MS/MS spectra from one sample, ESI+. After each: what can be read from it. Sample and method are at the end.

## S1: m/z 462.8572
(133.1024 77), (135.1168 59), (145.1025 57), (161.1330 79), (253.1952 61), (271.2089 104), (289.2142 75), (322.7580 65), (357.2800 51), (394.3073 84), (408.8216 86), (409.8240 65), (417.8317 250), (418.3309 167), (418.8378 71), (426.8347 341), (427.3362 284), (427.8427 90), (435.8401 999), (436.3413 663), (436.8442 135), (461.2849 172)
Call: Low-mass fragments fit 161.1330 C12H17+, 135.1168 C10H15+. Retention 5.5 min.

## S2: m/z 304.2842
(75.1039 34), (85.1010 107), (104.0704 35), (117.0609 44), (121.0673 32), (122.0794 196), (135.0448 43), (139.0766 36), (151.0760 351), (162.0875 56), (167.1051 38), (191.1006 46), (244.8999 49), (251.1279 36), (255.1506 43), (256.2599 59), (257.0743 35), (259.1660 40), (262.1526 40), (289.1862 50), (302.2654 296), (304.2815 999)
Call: Low-mass fragments fit 104.0704 C4H10NO2+, 85.1010 C6H13+. Retention 5.6 min.

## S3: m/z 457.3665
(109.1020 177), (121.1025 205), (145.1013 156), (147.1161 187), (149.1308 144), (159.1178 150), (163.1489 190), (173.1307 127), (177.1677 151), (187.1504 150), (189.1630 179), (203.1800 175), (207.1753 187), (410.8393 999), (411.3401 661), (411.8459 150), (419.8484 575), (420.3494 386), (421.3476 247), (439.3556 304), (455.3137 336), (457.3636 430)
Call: Ion C30H49O3+, likely [M+H]+ of C30H48O3; structure open. Retention 5.7 min.

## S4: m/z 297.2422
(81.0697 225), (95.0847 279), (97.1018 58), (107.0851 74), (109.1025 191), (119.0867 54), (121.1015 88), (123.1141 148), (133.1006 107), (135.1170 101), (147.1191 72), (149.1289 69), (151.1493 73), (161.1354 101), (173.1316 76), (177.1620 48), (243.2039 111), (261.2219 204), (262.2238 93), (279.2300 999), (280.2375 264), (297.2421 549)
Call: Composition C18H33O3+; not identified further. This scan alone may not settle the call. Retention 5.8 min.

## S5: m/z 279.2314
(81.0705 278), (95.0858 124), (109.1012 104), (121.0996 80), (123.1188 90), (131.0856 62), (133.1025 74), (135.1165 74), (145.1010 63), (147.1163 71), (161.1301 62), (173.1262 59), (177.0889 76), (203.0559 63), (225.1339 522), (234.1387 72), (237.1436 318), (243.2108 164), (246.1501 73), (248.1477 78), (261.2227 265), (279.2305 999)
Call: Composition C18H31O2+; not identified further. Retention 5.8 min.

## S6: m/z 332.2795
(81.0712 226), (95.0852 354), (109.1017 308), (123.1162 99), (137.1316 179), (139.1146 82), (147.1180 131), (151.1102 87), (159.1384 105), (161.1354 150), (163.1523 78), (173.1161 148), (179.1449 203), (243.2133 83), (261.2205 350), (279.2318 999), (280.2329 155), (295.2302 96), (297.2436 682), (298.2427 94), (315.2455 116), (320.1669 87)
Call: Ion C18H38NO4+, likely [M+NH4]+ of C18H34O4; structure open. This scan alone may not settle the call. (p = 0.91). Retention 5.8 min.
Peaks: 95.0852 C7H11+; 109.1017 C8H13+; 123.1162 C9H15+; 137.1316 C10H17+ loss of C8H21NO4; 159.1384 C9H19O2+ loss of C9H19NO2; 261.2205 C18H29O+ loss of H9NO3; 279.2318 C18H31O2+ loss of 2 H2O + NH3

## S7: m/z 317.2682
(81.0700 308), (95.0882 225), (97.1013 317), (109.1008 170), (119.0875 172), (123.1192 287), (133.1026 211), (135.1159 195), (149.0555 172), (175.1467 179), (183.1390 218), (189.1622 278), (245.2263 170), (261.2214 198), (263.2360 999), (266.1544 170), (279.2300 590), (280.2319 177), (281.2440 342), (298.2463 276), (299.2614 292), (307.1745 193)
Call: Composition C18H37O4+; not identified further. Much of the strong signal is not assigned to this ion. Retention 5.8 min.

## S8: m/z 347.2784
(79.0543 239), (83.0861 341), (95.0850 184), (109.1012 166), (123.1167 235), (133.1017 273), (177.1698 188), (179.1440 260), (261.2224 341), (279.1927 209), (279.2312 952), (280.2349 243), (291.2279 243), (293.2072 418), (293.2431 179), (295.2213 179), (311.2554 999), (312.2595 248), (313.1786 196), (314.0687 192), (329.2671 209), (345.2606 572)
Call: Neutral losses: H2O to 329.2671. Low-mass fragments fit 133.1017 C10H13+, 123.1167 C9H15+, 109.1012 C8H13+, 95.0850 C7H11+, 83.0861 C6H11+, 79.0543 C6H7+. Retention 5.9 min.

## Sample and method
Species: Mus musculus
Instrument: maXis
Study design: Metabolomics of a mouse model of autism induced by maternal immune stimulation (poly I:C) in pregnant mice, with offspring or dams carrying or not Streptococcus colonization. Many tissues and biofluids (feces, brain, liver, placenta, intestine, serum, urine) were sampled.
Treatment: poly I:C, no Streptococcus
Material: cecum
Data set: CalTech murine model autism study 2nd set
